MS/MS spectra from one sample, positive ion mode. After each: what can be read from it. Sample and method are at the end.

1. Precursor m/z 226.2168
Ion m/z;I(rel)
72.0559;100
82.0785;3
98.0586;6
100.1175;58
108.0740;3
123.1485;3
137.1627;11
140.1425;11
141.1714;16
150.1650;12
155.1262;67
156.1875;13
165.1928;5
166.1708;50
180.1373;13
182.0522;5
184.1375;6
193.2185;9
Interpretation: Ion formula C14H28NO+; adduct and structure open. A better scan would help confirm this. Much of the strong signal is not assigned to this ion. RT 27.2 min.

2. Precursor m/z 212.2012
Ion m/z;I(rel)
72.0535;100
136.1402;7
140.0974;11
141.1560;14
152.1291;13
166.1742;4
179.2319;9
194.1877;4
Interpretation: Tentative composition C13H26NO+. A better scan would help confirm this. Much of the strong signal is not assigned to this ion. RT 27.4 min.

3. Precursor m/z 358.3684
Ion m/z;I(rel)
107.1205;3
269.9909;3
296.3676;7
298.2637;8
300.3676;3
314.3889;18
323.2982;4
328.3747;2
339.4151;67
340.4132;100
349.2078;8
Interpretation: Tentative composition C22H48NO2+. Much of the strong signal is not assigned to this ion. RT 27.0 min.

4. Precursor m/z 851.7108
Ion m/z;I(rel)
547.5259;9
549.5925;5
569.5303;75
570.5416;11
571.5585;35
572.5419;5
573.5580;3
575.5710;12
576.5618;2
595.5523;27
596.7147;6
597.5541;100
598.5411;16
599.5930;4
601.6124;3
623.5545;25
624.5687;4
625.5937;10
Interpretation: Ion formula C53H96NaO6+; adduct and structure open. A better scan would help confirm this. RT 27.4 min.

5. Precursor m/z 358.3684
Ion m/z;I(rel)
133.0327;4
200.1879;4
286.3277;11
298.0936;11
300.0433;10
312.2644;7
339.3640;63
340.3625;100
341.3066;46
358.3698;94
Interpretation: Tentative composition C22H48NO2+. RT 26.7 min.

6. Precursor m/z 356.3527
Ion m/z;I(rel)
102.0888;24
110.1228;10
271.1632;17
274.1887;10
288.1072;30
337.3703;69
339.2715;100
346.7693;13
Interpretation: Ion formula C22H46NO2+; adduct and structure open. Much of the strong signal is not assigned to this ion. RT 27.2 min.

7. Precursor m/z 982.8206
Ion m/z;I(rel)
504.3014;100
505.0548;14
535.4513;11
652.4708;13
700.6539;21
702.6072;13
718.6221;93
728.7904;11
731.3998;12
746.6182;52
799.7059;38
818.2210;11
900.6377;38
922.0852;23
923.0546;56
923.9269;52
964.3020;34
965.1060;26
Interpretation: Ion formula C58H113NO8P+; adduct and structure open. Another ion of the same compound would help confirm this. RT 27.2 min.

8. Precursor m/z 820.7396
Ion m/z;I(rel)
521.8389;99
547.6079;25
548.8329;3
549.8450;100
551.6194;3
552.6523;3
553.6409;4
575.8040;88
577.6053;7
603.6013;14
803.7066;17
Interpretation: Ion formula C51H98NO6+; adduct and structure open. A better scan would help confirm this. Much of the strong signal is not assigned to this ion. RT 27.3 min.

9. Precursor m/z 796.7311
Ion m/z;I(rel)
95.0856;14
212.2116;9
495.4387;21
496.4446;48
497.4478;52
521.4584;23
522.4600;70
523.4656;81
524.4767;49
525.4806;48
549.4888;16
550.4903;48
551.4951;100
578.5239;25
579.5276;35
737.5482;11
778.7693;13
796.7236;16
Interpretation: Tentative composition C49H96NO6+. What was isolated is the M+2 isotope of that ion. RT 27.3 min.

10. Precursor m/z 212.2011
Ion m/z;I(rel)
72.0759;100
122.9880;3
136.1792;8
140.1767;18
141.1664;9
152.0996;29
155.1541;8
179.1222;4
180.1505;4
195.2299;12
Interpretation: Tentative composition C13H26NO+. Much of the strong signal is not assigned to this ion. RT 26.9 min.

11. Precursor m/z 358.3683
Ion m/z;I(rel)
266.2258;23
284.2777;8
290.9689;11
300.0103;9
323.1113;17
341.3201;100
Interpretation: Tentative composition C22H48NO2+. Much of the strong signal is not assigned to this ion. RT 27.1 min.

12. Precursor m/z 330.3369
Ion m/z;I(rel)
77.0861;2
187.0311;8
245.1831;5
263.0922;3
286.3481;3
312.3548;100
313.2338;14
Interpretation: Tentative composition C20H44NO2+. Much of the strong signal is not assigned to this ion. RT 26.8 min.

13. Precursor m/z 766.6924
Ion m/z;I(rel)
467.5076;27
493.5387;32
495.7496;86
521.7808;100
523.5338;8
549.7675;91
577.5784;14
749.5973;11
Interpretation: Tentative composition C47H92NO6+. A better scan would help confirm this. Much of the strong signal is not assigned to this ion. RT 26.7 min.

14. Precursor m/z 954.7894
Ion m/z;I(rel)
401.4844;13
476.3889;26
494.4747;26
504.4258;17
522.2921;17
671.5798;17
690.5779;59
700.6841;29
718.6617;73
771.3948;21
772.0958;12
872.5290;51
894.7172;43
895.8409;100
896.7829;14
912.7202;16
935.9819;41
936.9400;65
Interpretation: Tentative composition C56H109NO8P+. Another ion of the same compound would help confirm this. RT 26.6 min.

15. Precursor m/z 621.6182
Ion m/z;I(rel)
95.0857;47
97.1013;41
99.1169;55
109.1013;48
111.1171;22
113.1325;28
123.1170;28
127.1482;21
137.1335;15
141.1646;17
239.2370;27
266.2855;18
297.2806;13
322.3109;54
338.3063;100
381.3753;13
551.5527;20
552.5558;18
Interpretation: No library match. No confident formula. Fragments with one fitting formula: 127.1482 C9H19+, 123.1170 C9H15+, 113.1325 C8H17+, 111.1171 C8H15+, 109.1013 C8H13+, 99.1169 C7H15+, 97.1013 C7H13+, 95.0857 C7H11+. RT 26.7 min.

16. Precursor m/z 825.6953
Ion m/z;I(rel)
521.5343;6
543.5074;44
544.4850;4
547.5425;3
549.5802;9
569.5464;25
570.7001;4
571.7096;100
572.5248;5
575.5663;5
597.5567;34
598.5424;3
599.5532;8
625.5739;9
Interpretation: Ion formula C51H94NaO6+; adduct and structure open. A better scan would help confirm this. RT 27.3 min.

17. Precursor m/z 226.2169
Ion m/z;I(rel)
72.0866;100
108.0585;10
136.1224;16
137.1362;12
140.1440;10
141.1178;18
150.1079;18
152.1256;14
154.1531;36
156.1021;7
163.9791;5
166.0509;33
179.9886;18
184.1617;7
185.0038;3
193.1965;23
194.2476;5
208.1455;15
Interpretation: Tentative composition C14H28NO+. A better scan would help confirm this. Much of the strong signal is not assigned to this ion. RT 27.1 min.

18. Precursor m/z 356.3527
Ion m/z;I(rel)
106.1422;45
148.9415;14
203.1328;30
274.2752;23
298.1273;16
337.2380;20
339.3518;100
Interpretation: Ion formula C22H46NO2+; adduct and structure open. A better scan would help confirm this. Much of the strong signal is not assigned to this ion. RT 27.0 min.

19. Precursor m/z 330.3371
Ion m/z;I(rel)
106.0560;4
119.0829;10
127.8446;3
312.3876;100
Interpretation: Tentative composition C20H44NO2+. Much of the strong signal is not assigned to this ion. RT 27.4 min.

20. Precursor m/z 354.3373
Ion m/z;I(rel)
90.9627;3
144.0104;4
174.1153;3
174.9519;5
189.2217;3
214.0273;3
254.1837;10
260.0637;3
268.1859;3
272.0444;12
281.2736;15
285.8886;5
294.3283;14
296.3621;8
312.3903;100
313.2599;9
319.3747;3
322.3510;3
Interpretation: Tentative composition C22H44NO2+. Much of the strong signal is not assigned to this ion. RT 27.0 min.

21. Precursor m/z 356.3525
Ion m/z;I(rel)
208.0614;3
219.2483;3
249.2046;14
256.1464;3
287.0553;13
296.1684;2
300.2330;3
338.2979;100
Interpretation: Tentative composition C22H46NO2+. Much of the strong signal is not assigned to this ion. RT 26.7 min.

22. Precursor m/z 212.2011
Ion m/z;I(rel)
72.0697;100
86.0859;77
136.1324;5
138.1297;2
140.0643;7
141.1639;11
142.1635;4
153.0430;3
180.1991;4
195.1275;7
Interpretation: Tentative composition C13H26NO+. A better scan would help confirm this. Much of the strong signal is not assigned to this ion. RT 26.7 min.

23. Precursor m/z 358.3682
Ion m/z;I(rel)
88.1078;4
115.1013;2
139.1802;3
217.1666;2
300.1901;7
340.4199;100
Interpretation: Tentative composition C22H48NO2+. Much of the strong signal is not assigned to this ion. RT 26.8 min.

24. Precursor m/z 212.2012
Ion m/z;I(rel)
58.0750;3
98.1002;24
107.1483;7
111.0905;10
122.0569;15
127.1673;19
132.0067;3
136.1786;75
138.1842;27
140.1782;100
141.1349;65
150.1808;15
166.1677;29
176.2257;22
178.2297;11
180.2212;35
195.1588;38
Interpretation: Tentative composition C13H26NO+. Much of the strong signal is not assigned to this ion. RT 27.1 min.

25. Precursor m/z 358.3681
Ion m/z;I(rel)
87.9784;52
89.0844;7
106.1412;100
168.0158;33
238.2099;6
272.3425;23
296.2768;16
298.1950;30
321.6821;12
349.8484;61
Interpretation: Tentative composition C22H48NO2+. RT 27.3 min.

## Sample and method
Organism or sample type: Homo sapiens
Acquired on: LTQ Orbitrap Velos
Preparation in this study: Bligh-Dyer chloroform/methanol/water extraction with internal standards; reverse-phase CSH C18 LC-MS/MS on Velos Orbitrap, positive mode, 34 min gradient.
Run details: material: cells; treatment: viral protein NSP2 plasmid; strain: HEK293T; time: 48 h
Title: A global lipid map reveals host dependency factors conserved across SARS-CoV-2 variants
